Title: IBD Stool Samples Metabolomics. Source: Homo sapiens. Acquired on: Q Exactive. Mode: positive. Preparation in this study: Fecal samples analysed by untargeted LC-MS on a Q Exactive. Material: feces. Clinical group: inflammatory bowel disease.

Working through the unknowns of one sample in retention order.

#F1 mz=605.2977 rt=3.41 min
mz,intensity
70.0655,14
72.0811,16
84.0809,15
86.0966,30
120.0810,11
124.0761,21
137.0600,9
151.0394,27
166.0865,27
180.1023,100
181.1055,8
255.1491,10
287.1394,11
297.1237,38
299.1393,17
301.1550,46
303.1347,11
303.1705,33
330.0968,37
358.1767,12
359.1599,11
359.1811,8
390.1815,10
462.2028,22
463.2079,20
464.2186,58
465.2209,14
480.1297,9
C33H41N4O7+; most likely C33H40N4O7 as [M+H]+. No structure assigned. Likely class: Tetrapyrroles and derivatives.
Peaks:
464.2186: C26H30N3O5+ (loss of C7H11NO2)
462.2028: C26H28N3O5+ (loss of C7H13NO2)
390.1815: C23H24N3O3+
359.1811: C16H27N2O7+
359.1599: C19H23N2O5+
358.1767: C19H24N3O4+
303.1705: C17H23N2O3+
303.1347: C16H19N2O4+
301.1550: C17H21N2O3+
299.1393: C17H19N2O3+
297.1237: C17H17N2O3+
287.1394: C16H19N2O3+
255.1491: C16H19N2O+
180.1023: C10H14NO2+
166.0865: C9H12NO2+
151.0394: C8H7O3+
137.0600: C8H9O2+
124.0761: C7H10NO+
120.0810: C8H10N+
86.0966: C5H12N+
84.0809: C5H10N+
72.0811: C4H10N+
70.0655: C4H8N+

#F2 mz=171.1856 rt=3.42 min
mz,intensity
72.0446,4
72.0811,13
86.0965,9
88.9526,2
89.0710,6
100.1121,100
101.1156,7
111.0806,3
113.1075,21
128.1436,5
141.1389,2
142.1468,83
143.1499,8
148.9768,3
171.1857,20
C10H23N2+; most likely C10H22N2 as [M+H]+. No structure assigned.
Candidates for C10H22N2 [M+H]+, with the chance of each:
N,N,N',N'-tetraethylethene-1,2-diamine, CCN(C=CN(CC)CC)CC (17%)
other (83%)
Peaks:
171.1857: C10H23N2+ (precursor)
128.1436: C8H18N+ (loss of C2H5N)
113.1075: C6H13N2+ (loss of C4H10)
100.1121: C6H14N+ (loss of C4H9N)
86.0965: C5H12N+ (loss of C5H11N)
72.0811: C4H10N+ (loss of C6H13N)

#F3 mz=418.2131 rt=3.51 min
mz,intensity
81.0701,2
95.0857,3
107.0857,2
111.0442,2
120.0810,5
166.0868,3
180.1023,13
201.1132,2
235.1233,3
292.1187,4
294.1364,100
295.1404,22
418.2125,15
Candidate ion formulas, none certain: C25H28N3O3+ 0.37. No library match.

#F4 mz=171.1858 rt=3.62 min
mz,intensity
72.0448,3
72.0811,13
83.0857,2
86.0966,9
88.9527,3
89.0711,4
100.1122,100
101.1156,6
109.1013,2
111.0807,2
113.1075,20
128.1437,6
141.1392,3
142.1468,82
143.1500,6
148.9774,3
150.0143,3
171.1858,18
C10H23N2+; most likely C10H22N2 as [M+H]+. No structure assigned.
Candidates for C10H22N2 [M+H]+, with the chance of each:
N,N,N',N'-tetraethylethene-1,2-diamine, CCN(C=CN(CC)CC)CC (17%)
other (83%)
Peaks:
171.1858: C10H23N2+ (precursor)
128.1437: C8H18N+ (loss of C2H5N)
113.1075: C6H13N2+ (loss of C4H10)
100.1122: C6H14N+ (loss of C4H9N)
86.0966: C5H12N+ (loss of C5H11N)
72.0811: C4H10N+ (loss of C6H13N)

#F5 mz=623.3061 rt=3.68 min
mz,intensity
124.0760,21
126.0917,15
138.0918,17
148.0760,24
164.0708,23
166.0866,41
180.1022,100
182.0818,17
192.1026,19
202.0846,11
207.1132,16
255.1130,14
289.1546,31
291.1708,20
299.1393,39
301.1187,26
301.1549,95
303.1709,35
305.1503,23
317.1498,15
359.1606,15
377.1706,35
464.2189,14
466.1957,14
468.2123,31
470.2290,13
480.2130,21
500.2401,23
Ion formula probably C33H43N4O8+. Another ion of the same compound would help confirm this.
Peaks:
500.2401: C26H34N3O7+ (loss of C7H9NO)
480.2130: C26H30N3O6+ (loss of C7H13NO2)
470.2290: C25H32N3O6+ (loss of C8H11NO2)
468.2123: C25H30N3O6+ (loss of C8H13NO2)
464.2189: C26H30N3O5+ (loss of C7H13NO3)
377.1706: C19H25N2O6+
359.1606: C19H23N2O5+
317.1498: C17H21N2O4+
305.1503: C16H21N2O4+
303.1709: C17H23N2O3+
301.1549: C17H21N2O3+
301.1187: C16H17N2O4+
299.1393: C17H19N2O3+
291.1708: C16H23N2O3+
289.1546: C16H21N2O3+
255.1130: C15H15N2O2+
207.1132: C11H15N2O2+
192.1026: C11H14NO2+
182.0818: C9H12NO3+
180.1022: C10H14NO2+
166.0866: C9H12NO2+
164.0708: C9H10NO2+
148.0760: C9H10NO+
138.0918: C8H12NO+
126.0917: C7H12NO+
124.0760: C7H10NO+

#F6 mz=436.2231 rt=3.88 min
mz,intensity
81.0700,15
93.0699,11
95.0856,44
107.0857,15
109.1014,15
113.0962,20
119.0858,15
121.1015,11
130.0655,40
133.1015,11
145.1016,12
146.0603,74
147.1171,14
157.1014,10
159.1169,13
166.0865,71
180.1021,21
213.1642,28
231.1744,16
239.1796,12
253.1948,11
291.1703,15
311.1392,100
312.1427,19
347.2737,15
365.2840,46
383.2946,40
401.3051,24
Ion formula probably C25H30N3O4+. This scan alone may not settle the call.
Peaks:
311.1392: C18H19N2O3+ (loss of C7H11NO)
291.1703: C16H23N2O3+ (loss of C9H7NO)
253.1948: C19H25+ (loss of C6H5N3O4)
239.1796: C18H23+ (loss of C7H7N3O4)
231.1744: C16H23O+
213.1642: C16H21+
180.1021: C10H14NO2+
166.0865: C9H12NO2+
159.1169: C12H15+
157.1014: C12H13+
147.1171: C11H15+
146.0603: C9H8NO+
145.1016: C11H13+
133.1015: C10H13+
130.0655: C9H8N+
121.1015: C9H13+
119.0858: C9H11+
113.0962: C7H13O+
109.1014: C8H13+
107.0857: C8H11+
95.0856: C7H11+
93.0699: C7H9+
81.0700: C6H9+

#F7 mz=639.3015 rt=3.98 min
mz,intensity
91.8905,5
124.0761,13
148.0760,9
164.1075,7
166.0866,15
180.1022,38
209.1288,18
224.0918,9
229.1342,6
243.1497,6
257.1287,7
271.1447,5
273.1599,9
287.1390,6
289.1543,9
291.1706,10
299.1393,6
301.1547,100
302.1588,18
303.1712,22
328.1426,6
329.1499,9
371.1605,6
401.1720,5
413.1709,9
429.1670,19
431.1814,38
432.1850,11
Fragments with one fitting formula: 164.1075 C10H14NO+, 124.0761 C7H10NO+. No confident formula. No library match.

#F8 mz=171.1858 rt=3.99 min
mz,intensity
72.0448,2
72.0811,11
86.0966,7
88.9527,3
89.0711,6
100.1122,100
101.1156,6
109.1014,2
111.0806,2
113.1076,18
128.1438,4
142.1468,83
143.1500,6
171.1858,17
C10H23N2+; most likely C10H22N2 as [M+H]+. No structure assigned.
Candidates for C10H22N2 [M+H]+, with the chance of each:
N,N,N',N'-tetraethylethene-1,2-diamine, CCN(C=CN(CC)CC)CC (17%)
other (83%)
Peaks:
171.1858: C10H23N2+ (precursor)
128.1438: C8H18N+ (loss of C2H5N)
113.1076: C6H13N2+ (loss of C4H10)
100.1122: C6H14N+ (loss of C4H9N)
86.0966: C5H12N+ (loss of C5H11N)
72.0811: C4H10N+ (loss of C6H13N)

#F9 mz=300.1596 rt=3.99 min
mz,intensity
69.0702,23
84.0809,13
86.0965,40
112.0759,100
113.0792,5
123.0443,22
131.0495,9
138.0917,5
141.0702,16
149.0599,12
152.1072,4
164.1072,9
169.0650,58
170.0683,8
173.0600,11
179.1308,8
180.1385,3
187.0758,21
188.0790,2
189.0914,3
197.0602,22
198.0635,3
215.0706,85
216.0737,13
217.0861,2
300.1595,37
[M+H]+ of C18H21NO3; best candidate, uncertain: O=C(C=CC=CC=Cc1ccc(O)c(O)c1)N1CCCCC1.
Candidates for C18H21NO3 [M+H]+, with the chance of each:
O=C(C=CC=CC=Cc1ccc(O)c(O)c1)N1CCCCC1 (56%)
other (44%)
Peaks:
300.1595: C18H22NO3+ (precursor)
215.0706: C13H11O3+ (loss of C5H11N)
197.0602: C13H9O2+ (loss of C5H13NO)
187.0758: C12H11O2+ (loss of C6H11NO)
173.0600: C11H9O2+ (loss of C7H13NO)
169.0650: C12H9O+ (loss of C6H13NO2)
164.1072: C10H14NO+ (loss of C8H8O2)
149.0599: C9H9O2+ (loss of C9H13NO)
141.0702: C11H9+ (loss of C7H13NO3)
138.0917: C8H12NO+ (loss of C10H10O2)
131.0495: C9H7O+ (loss of C9H15NO2)
123.0443: C7H7O2+ (loss of C11H15NO)
112.0759: C6H10NO+ (loss of C12H12O2)
86.0965: C5H12N+
84.0809: C5H10N+
69.0702: C5H9+

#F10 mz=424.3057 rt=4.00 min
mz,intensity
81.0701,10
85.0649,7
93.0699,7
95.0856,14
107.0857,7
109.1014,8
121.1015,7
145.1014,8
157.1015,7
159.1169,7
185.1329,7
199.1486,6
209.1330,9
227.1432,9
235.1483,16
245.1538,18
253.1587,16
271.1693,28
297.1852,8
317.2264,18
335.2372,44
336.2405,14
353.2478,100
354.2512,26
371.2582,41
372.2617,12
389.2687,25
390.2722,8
[M+NH4]+ of C24H38O5; best candidate, uncertain: 7-Ketodeoxycholic acid, CC(CCC(=O)O)C1CCC2C3C(=O)CC4CC(O)CCC4(C)C3CC(O)C12C.
Candidates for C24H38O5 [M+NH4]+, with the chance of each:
7-Ketodeoxycholic acid, CC(CCC(=O)O)C1CCC2C3C(=O)CC4CC(O)CCC4(C)C3CC(O)C12C (66%)
other (34%)
Peaks:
389.2687: C24H37O4+ (loss of H2O + NH3)
371.2582: C24H35O3+ (loss of 2 H2O + NH3)
353.2478: C24H33O2+ (loss of H9NO3)
335.2372: C24H31O+ (loss of H11NO4)
227.1432: C16H19O+ (loss of C8H23NO4)
209.1330: C16H17+
199.1486: C15H19+
185.1329: C14H17+
159.1169: C12H15+
157.1015: C12H13+
145.1014: C11H13+
121.1015: C9H13+
109.1014: C8H13+
107.0857: C8H11+
95.0856: C7H11+
93.0699: C7H9+
85.0649: C5H9O+
81.0701: C6H9+

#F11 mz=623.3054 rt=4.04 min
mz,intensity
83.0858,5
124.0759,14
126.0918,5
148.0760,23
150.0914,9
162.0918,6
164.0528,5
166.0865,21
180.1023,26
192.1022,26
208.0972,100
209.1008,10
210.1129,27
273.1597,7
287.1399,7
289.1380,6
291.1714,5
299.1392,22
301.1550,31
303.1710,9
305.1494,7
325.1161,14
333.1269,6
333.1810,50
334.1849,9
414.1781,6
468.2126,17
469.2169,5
C33H43N4O8+; most likely C33H42N4O8 as [M+H]+. No structure assigned. This scan alone may not settle the call.
Peaks:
468.2126: C25H30N3O6+ (loss of C8H13NO2)
333.1810: C18H25N2O4+
325.1161: C15H19NO7+•
305.1494: C16H21N2O4+
303.1710: C17H23N2O3+
301.1550: C17H21N2O3+
299.1392: C17H19N2O3+
291.1714: C16H23N2O3+
287.1399: C16H19N2O3+
273.1597: C16H21N2O2+
210.1129: C11H16NO3+
208.0972: C11H14NO3+
192.1022: C11H14NO2+
180.1023: C10H14NO2+
166.0865: C9H12NO2+
162.0918: C10H12NO+
150.0914: C9H12NO+
148.0760: C9H10NO+
126.0918: C7H12NO+
124.0759: C7H10NO+
83.0858: C6H11+

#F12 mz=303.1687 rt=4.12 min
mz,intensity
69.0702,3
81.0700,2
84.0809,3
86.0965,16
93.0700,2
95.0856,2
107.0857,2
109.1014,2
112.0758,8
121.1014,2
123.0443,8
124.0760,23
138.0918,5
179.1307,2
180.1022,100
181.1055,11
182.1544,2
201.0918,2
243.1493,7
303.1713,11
Fragments with one fitting formula: 124.0760 C7H10NO+, 123.0443 C7H7O2+, 112.0758 C6H10NO+, 86.0965 C5H12N+. Often a marker: 86.0965 (leucine or isoleucine immonium); isomers are possible. No confident formula. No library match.

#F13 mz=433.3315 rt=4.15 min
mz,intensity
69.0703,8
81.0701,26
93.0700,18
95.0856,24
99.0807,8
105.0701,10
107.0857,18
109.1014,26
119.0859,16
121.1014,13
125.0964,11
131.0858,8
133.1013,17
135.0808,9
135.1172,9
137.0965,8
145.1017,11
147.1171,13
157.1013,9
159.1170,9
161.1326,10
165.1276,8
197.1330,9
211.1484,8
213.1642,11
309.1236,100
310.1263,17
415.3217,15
Ion formula C27H45O4+; adduct and structure open. Likely class: Steroids and steroid derivatives.
Peaks:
415.3217: C27H43O3+ (loss of H2O)
213.1642: C16H21+
211.1484: C16H19+
197.1330: C15H17+
165.1276: C11H17O+
161.1326: C12H17+
159.1170: C12H15+
157.1013: C12H13+
147.1171: C11H15+
145.1017: C11H13+
137.0965: C9H13O+
135.1172: C10H15+
135.0808: C9H11O+
133.1013: C10H13+
131.0858: C10H11+
125.0964: C8H13O+
121.1014: C9H13+
119.0859: C9H11+
109.1014: C8H13+
107.0857: C8H11+
105.0701: C8H9+
99.0807: C6H11O+
95.0856: C7H11+
93.0700: C7H9+
81.0701: C6H9+
69.0703: C5H9+

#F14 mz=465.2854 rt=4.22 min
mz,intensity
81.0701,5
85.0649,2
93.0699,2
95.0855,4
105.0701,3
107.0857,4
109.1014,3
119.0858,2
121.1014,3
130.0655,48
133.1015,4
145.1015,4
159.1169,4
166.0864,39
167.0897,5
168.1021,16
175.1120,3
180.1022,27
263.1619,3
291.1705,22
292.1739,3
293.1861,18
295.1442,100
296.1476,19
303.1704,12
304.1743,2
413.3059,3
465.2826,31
Fragments with one fitting formula: 130.0655 C9H8N+, 81.0701 C6H9+. Often a marker: 130.0655 (indole methylene); isomers are possible. No confident formula. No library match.

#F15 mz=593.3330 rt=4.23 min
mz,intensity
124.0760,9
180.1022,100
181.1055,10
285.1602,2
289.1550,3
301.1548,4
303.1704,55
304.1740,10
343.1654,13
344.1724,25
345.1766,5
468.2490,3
[M+H]+ of C33H44N4O6; best candidate, uncertain: Urobilinogen, CCC1=C(C)C(Cc2[nH]c(Cc3[nH]c(CC4NC(=O)C(C)=C4CC)c(C)c3CCC(=O)O)c(CCC(=O)O)c2C)NC1=O. Likely class: Tetrapyrroles and derivatives.
Candidates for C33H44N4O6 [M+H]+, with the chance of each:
Urobilinogen, CCC1=C(C)C(Cc2[nH]c(Cc3[nH]c(CC4NC(=O)C(C)=C4CC)c(C)c3CCC(=O)O)c(CCC(=O)O)c2C)NC1=O (65%)
CCC1=C(C)C(Cc2[nH]c(Cc3[nH]c(CC4NC(=O)C(CC)=C4C)c(C)c3CCC(=O)O)c(CCC(=O)O)c2C)NC1=O (6%)
other (29%)
Peaks:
343.1654: C19H23N2O4+
303.1704: C17H23N2O3+
301.1548: C17H21N2O3+
180.1022: C10H14NO2+
124.0760: C7H10NO+

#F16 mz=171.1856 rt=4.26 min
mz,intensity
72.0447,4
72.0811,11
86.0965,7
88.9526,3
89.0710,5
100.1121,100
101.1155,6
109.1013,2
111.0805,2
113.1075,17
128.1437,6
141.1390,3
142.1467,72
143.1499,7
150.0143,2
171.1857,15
C10H23N2+; most likely C10H22N2 as [M+H]+. No structure assigned.
Candidates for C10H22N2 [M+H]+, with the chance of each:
N,N,N',N'-tetraethylethene-1,2-diamine, CCN(C=CN(CC)CC)CC (17%)
other (83%)
Peaks:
171.1857: C10H23N2+ (precursor)
128.1437: C8H18N+ (loss of C2H5N)
113.1075: C6H13N2+ (loss of C4H10)
100.1121: C6H14N+ (loss of C4H9N)
86.0965: C5H12N+ (loss of C5H11N)
72.0811: C4H10N+ (loss of C6H13N)

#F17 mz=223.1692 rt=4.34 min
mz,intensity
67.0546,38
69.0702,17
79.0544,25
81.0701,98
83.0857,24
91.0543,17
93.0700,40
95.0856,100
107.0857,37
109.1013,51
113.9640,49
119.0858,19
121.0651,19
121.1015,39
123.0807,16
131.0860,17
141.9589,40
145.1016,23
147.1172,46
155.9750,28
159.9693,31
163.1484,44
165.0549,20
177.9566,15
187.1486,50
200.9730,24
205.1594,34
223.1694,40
C14H23O2+; most likely C14H22O2 as [M+H]+. No structure assigned.
Peaks:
223.1694: C14H23O2+ (precursor)
205.1594: C14H21O+ (loss of H2O)
187.1486: C14H19+ (loss of 2 H2O)
163.1484: C12H19+ (loss of C2H4O2)
147.1172: C11H15+ (loss of C3H8O2)
145.1016: C11H13+ (loss of C3H10O2)
123.0807: C8H11O+ (loss of C6H12O)
121.1015: C9H13+ (loss of C5H10O2)
121.0651: C8H9O+ (loss of C6H14O)
119.0858: C9H11+ (loss of C5H12O2)
109.1013: C8H13+ (loss of C6H10O2)
107.0857: C8H11+ (loss of C6H12O2)
95.0856: C7H11+ (loss of C7H12O2)
93.0700: C7H9+ (loss of C7H14O2)
91.0543: C7H7+ (loss of C7H16O2)
83.0857: C6H11+ (loss of C8H12O2)
81.0701: C6H9+ (loss of C8H14O2)
79.0544: C6H7+ (loss of C8H16O2)
69.0702: C5H9+ (loss of C9H14O2)
67.0546: C5H7+ (loss of C9H16O2)

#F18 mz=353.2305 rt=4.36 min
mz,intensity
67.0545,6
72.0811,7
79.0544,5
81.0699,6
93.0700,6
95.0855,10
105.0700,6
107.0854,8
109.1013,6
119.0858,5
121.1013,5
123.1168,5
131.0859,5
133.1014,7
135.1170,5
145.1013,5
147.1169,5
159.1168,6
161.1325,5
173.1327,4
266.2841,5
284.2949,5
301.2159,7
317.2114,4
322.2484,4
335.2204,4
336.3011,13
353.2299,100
Ion formula probably C18H34NaO5+. This scan alone may not settle the call.
Peaks:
353.2299: C18H34NaO5+ (precursor)
335.2204: C18H32NaO4+ (loss of H2O)
173.1327: C13H17+ (loss of C5H17NaO5)
161.1325: C12H17+ (loss of C6H17NaO5)
159.1168: C12H15+ (loss of C6H19NaO5)
147.1169: C11H15+
145.1013: C11H13+
135.1170: C10H15+
133.1014: C10H13+
131.0859: C10H11+
123.1168: C9H15+
121.1013: C9H13+
119.0858: C9H11+
109.1013: C8H13+
107.0854: C8H11+
105.0700: C8H9+
95.0855: C7H11+
93.0700: C7H9+
81.0699: C6H9+
79.0544: C6H7+
67.0545: C5H7+

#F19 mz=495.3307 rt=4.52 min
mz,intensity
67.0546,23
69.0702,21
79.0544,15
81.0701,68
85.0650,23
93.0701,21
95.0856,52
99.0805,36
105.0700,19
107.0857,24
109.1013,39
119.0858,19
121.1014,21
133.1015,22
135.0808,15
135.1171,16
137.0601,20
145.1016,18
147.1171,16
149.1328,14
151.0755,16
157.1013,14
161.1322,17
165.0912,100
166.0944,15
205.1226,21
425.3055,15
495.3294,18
Fragments with one fitting formula: 161.1322 C12H17+, 157.1013 C12H13+, 149.1328 C11H17+, 147.1171 C11H15+, 145.1016 C11H13+, 137.0601 C8H9O2+, 135.1171 C10H15+, 135.0808 C9H11O+, 133.1015 C10H13+, 121.1014 C9H13+, 119.0858 C9H11+, 109.1013 C8H13+, 107.0857 C8H11+, 105.0700 C8H9+, 99.0805 C6H11O+, 95.0856 C7H11+, 93.0701 C7H9+, 85.0650 C5H9O+, 81.0701 C6H9+, 79.0544 C6H7+, 69.0702 C5H9+, 67.0546 C5H7+. Candidate ion formulas, none certain: C28H47O7+ 0.38. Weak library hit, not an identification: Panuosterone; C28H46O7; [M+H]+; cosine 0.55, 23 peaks. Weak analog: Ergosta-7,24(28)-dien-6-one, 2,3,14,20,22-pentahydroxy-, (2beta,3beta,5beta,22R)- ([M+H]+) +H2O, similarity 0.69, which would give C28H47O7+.
